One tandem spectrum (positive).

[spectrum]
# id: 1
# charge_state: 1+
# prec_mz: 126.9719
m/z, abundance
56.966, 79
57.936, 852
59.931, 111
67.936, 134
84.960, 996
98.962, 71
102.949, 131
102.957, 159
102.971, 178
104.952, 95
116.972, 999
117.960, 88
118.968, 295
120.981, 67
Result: Reads as inorganic or metal-containing ion. Estimated probability 0.80. Observed at 2.4 min.

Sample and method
Instrument: Q Exactive
Run type: blank
Method: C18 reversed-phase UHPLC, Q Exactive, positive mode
Title: Lab Serum Samples - No Phree Kit 020520
